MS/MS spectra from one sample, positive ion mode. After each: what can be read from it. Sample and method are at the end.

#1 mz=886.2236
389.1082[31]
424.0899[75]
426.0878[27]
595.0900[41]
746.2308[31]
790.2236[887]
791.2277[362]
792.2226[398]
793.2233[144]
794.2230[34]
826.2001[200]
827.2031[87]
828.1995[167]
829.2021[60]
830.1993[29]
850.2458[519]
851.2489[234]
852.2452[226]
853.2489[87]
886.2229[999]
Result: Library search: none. No formula scored well. Mass differences fit HCl to 850.2458, C2H4O2 to 826.2001. RT = 119 s

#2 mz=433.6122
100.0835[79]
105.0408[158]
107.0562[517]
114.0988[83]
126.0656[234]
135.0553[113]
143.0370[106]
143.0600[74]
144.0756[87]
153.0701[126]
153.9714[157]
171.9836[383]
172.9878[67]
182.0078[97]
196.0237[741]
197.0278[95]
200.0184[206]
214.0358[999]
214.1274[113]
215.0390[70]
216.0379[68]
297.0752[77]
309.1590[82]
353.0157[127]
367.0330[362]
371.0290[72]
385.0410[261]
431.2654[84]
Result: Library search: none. No formula scored well. Low-mass fragments fit 143.0600 C9H7N2+, 126.0656 C5H8N3O+. RT = 122 s

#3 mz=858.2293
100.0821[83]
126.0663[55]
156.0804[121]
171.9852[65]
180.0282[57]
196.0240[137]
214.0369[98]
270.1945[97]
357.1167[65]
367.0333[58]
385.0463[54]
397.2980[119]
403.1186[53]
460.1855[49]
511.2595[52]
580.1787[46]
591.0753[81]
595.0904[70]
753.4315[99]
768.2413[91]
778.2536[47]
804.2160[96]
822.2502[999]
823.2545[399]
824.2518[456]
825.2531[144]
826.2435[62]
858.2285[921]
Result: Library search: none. No formula scored well. Mass differences fit HCl to 822.2502. Low-mass fragments fit 156.0804 C11H10N+, 126.0663 C5H8N3O+. RT = 117 s

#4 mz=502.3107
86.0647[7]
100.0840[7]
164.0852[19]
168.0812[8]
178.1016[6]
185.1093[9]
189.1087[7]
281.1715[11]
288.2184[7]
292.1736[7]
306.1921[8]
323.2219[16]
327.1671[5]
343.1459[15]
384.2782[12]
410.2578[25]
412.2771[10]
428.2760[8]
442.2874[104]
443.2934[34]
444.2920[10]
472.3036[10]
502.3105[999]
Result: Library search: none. No formula scored well. Mass differences fit C2H4O2 to 442.2874. Low-mass fragments fit 168.0812 C12H10N+. RT = 136 s

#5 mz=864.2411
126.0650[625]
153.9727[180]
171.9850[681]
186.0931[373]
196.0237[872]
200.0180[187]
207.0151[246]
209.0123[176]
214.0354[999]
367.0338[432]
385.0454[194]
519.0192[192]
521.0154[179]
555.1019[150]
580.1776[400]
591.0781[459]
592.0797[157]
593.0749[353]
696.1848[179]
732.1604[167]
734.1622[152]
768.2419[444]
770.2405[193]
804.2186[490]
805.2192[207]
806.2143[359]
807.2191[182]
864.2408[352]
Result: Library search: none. No formula scored well. Mass differences fit C2H4O2 to 804.2186. RT = 123 s

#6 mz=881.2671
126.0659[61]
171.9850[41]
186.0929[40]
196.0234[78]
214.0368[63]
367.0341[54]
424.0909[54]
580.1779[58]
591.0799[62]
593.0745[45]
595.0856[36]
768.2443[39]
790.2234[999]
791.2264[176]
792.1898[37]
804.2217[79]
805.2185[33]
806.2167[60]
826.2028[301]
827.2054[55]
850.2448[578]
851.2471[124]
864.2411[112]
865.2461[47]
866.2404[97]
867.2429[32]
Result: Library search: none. No formula scored well. Mass differences fit NH3 to 864.2411. Low-mass fragments fit 126.0659 C5H8N3O+. RT = 120 s

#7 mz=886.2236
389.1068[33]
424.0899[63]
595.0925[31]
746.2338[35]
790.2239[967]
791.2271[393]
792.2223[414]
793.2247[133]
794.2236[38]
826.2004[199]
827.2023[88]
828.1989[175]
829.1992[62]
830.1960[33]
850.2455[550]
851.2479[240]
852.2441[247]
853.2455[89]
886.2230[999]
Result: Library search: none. No formula scored well. Mass differences fit HCl to 850.2455, C2H4O2 to 826.2004. RT = 121 s

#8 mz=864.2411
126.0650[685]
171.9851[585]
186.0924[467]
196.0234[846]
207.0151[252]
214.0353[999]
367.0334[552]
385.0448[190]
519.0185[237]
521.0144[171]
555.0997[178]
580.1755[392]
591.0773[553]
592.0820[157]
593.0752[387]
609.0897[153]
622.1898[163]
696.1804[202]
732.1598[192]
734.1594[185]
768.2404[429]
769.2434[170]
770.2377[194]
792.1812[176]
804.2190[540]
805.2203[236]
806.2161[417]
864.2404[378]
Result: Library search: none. No formula scored well. Mass differences fit C2H4O2 to 804.2190. RT = 120 s

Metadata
Species: Moorena bouillonii
MS platform: impact HD
Material: cyanobacterial biomass
Shrimp association: shrimp
Latitude and longitude as deposited: 13.25 N, 144.65 E
Extract: dichloromethane-methanol (2:1)
Setting: Guam
Dataset: Moorena bouillonii extracts
Tags: Cyanobacterium, Moorena bouillonii
